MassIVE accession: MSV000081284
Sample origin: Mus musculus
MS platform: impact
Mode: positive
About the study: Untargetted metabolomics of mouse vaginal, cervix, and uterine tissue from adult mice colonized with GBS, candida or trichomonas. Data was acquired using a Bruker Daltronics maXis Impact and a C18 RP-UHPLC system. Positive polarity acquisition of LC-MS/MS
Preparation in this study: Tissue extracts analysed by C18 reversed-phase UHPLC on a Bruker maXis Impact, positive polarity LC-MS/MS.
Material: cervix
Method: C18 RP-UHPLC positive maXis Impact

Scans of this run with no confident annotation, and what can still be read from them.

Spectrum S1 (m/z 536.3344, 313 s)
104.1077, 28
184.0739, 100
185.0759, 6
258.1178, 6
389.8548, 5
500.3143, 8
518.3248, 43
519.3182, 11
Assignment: C26H51NO8P+; most likely C26H50NO8P as [M+H]+. No structure assigned. Estimated probability 0.78.
Assigned peaks: 104.1077 = C5H14NO+ | 184.0739 = C5H15NO4P+ | 500.3143 = C26H47NO6P+ loss of 2 H2O | 518.3248 = C26H49NO7P+ loss of H2O

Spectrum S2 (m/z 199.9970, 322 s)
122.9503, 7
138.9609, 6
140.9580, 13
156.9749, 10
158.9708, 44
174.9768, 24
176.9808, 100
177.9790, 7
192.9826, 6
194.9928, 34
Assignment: Reads as inorganic or metal-containing ion. Estimated probability 0.80.

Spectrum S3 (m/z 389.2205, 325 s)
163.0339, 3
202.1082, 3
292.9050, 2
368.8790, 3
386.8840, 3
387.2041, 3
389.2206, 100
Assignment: Tentative composition C23H30N2NaO2+. A better scan would help confirm this.

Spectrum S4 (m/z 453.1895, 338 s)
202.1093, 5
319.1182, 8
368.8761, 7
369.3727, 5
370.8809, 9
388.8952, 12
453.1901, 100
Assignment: Tentative composition C24H30NaO7+. A better scan would help confirm this.

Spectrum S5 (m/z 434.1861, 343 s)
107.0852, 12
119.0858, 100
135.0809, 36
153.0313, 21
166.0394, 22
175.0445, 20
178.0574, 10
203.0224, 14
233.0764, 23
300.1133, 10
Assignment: No confident formula. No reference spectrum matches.

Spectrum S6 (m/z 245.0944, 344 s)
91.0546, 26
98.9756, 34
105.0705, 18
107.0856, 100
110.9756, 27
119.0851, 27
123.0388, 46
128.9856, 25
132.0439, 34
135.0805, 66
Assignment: No confident formula. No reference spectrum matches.

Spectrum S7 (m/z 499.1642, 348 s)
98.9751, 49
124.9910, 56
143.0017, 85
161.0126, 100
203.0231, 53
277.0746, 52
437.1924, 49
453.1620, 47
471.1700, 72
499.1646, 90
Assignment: Reads as metal adduct ion. Estimated probability 0.78.

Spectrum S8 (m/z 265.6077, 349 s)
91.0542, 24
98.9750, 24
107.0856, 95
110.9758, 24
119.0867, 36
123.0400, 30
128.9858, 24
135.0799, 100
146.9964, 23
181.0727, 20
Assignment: No confident formula. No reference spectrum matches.
